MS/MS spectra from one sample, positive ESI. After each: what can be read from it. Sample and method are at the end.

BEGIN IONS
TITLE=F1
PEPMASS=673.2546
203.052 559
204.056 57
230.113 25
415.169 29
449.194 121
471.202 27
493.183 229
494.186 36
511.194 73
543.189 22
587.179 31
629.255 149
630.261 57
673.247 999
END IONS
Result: [M+Na]+ of C32H42O14; a weak lead is CC1(C)OC2CC(=O)OCC23C1CC(=O)C1(C)C3CCC(C)(C(OC2OC(CO)C(O)C(O)C2O)c2ccoc2)C12OC2C(=O)O or something close to it. Class: Prenol lipids. (p = 0.55). Eluted at 3.2 min.
Ranked candidates for C32H42O14 [M+Na]+: CC1(C)OC2CC(=O)OCC23C1CC(=O)C1(C)C3CCC(C)(C(OC2OC(CO)C(O)C(O)C2O)c2ccoc2)C12OC2C(=O)O (0.55); Ichangin 4-glucoside, CC(C)(O)C1CC(=O)C2(C)C(CCC3(C)C(c4ccoc4)OC(=O)C4OC432)C12COC(=O)CC2OC1OC(CO)C(O)C(O)C1O (0.05); other (0.40)
Assigned peaks: 493.183: C26H30NaO8+; 543.189: C28H31O11+; 629.255: C31H42NaO12+; 673.247: precursor

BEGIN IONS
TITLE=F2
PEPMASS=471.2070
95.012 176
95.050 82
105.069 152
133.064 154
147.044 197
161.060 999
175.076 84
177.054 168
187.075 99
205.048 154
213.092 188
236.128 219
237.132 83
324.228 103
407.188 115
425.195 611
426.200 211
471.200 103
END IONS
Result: Likely Limonin, CC1(C)OC2CC(=O)OCC23C1CC(=O)C1(C)C3CCC2(C)C(c3ccoc3)OC(=O)C3OC321 (C26H30O8, [M+H]+). (p = 0.83). Eluted at 3.2 min.
Ranked candidates for C26H30O8 [M+H]+: Limonin, CC1(C)OC2CC(=O)OCC23C1CC(=O)C1(C)C3CCC2(C)C(c3ccoc3)OC(=O)C3OC321 (0.83); other (0.17)
Assigned peaks: 95.012: C5H3O2+; 95.050: C6H7O+; 105.069: C8H9+; 133.064: C9H9O+; 147.044: C9H7O2+; 161.060: C10H9O2+; 175.076: C11H11O2+; 177.054: C10H9O3+; 187.075: C12H11O2+; 205.048: C11H9O4+; 213.092: C14H13O2+; 407.188: C25H27O5+; 425.195: C25H29O6+; 471.200: precursor

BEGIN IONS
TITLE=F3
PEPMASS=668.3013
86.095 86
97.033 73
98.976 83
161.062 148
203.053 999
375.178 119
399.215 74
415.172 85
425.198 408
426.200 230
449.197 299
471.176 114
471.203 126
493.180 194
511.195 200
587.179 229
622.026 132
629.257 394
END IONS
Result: Ion formula probably C32H46NO14+. Another ion of the same compound would help confirm this. (p = 0.81). Eluted at 3.3 min.
Assigned peaks: 203.053: C8H11O6+; 375.178: C21H27O6+; 399.215: C24H31O5+; 415.172: C23H27O7+; 449.197: C20H33O11+; 511.195: C21H35O14+

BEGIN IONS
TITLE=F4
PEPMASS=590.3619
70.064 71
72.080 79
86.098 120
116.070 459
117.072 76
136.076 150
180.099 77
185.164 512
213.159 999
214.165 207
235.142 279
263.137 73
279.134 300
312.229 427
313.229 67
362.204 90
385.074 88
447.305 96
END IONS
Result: [M+H]+ of C30H47N5O7; a weak lead is CC(C)CC(N)C(=O)NC(C(=O)NC(C(=O)NC(Cc1ccc(O)cc1)C(=O)N1CCCC1C(=O)O)C(C)C)C(C)C or something close to it. (p = 0.51). Eluted at 3.4 min.
Ranked candidates for C30H47N5O7 [M+H]+: CC(C)CC(N)C(=O)NC(C(=O)NC(C(=O)NC(Cc1ccc(O)cc1)C(=O)N1CCCC1C(=O)O)C(C)C)C(C)C (0.40); CC(C)CC(NC(=O)C(N)C(C)C)C(=O)NC(C(=O)NC(Cc1ccc(O)cc1)C(=O)N1CCCC1C(=O)O)C(C)C (in silico) (0.03); other (0.57)
Assigned peaks: 70.064: C4H8N+; 72.080: C4H10N+; 86.098: C5H12N+; 116.070: C5H10NO2+; 136.076: C8H10NO+; 185.164: C10H21N2O+; 213.159: C11H21N2O2+; 235.142: C13H19N2O2+; 263.137: C14H19N2O3+; 313.229: C20H29N2O+

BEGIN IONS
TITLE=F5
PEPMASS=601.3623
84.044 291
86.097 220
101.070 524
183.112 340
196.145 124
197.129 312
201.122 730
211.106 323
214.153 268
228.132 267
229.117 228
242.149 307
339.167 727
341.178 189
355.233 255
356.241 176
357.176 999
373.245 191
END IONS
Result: Likely formula C27H48N6O9 ([M+H]+, ion C27H49N6O9+). (p = 0.89). Eluted at 3.5 min.
Assigned peaks: 84.044: C4H6NO+; 86.097: C5H12N+; 101.070: C4H9N2O+; 183.112: C9H15N2O2+; 201.122: C9H17N2O3+; 211.106: C10H15N2O3+; 214.153: C10H20N3O2+; 242.149: C11H20N3O3+; 357.176: C15H25N4O6+

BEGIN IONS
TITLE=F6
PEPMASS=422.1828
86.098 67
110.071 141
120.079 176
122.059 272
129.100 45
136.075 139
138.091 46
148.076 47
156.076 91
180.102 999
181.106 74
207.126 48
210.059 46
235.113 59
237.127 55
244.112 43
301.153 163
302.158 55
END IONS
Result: Ion formula probably C21H28NO8+. Another ion of the same compound would help confirm this. (p = 0.54). Eluted at 3.5 min.
Assigned peaks: 86.098: C5H12N+; 120.079: C8H10N+; 122.059: C7H8NO+; 136.075: C8H10NO+; 138.091: C8H12NO+; 148.076: C9H10NO+; 180.102: C10H14NO2+; 210.059: C6H12NO7+; 237.127: C17H17O+; 244.112: C18H14N+

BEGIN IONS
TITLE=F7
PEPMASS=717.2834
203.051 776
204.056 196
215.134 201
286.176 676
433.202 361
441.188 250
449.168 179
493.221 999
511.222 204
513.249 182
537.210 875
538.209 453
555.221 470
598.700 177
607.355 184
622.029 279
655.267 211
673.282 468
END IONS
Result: Ion formula probably C34H46NaO15+. This scan alone may not settle the call. (p = 0.69). Eluted at 3.7 min.
Ranked candidates for C34H46O15 [M+Na]+: Nomilin glucoside, CC(=O)OC1CC(=O)OC(C)(C)C2CC(=O)C3(C)C(CCC(C)(C(OC4OC(CO)C(O)C(O)C4O)c4ccoc4)C34OC4C(=O)O)C12C (0.17); other (0.83)
Assigned peaks: 203.051: C6H12NaO6+; 449.168: C19H29O12+; 511.222: C27H36NaO8+; 655.267: C33H44NaO12+; 673.282: C33H46NaO13+

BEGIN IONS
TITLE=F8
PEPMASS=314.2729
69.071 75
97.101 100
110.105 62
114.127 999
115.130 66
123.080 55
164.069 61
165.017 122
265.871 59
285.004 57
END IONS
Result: Likely formula C18H35NO3 ([M+H]+, ion C18H36NO3+). (p = 0.79). Eluted at 4.7 min.
Ranked candidates for C18H35NO3 [M+H]+: CCCCCCCCCC(=O)NC(CCCCCC)C(=O)O (in silico) (0.15); other (0.85)
Assigned peaks: 69.071: C5H9+; 97.101: C7H13+; 114.127: C7H16N+; 123.080: C8H11O+

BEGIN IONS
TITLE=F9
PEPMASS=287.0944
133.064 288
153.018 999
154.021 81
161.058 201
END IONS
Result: Likely isosakuranetin, COc1ccc(C2CC(=O)c3c(O)cc(O)cc3O2)cc1 (C16H14O5, [M+H]+). (p = 0.89). Eluted at 5.2 min.
Ranked candidates for C16H14O5 [M+H]+: isosakuranetin, COc1ccc(C2CC(=O)c3c(O)cc(O)cc3O2)cc1 (0.89); other (0.11)
Assigned peaks: 133.064: C9H9O+; 153.018: C7H5O4+; 161.058: C10H9O2+

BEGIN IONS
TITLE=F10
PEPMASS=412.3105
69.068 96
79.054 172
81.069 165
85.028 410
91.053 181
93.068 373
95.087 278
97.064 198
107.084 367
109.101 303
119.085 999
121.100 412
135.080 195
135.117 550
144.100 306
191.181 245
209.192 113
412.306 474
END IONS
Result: Ion formula probably C23H42NO5+. This scan alone may not settle the call. (p = 0.80). Eluted at 5.8 min.
Assigned peaks: 69.068: C5H9+; 79.054: C6H7+; 81.069: C6H9+; 85.028: C4H5O2+; 91.053: C7H7+; 93.068: C7H9+; 95.087: C7H11+; 97.064: C6H9O+; 107.084: C8H11+; 109.101: C8H13+; 119.085: C9H11+; 121.100: C9H13+; 135.080: C9H11O+; 135.117: C10H15+; 144.100: C7H14NO2+; 412.306: precursor

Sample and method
Organism: Homo sapiens
Instrument: maXis
Preparation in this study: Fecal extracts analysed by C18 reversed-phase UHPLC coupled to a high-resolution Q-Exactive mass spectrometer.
Material: feces
Clinical group: Crohn's disease
Study: IBD Severity Part 2 Human Samples
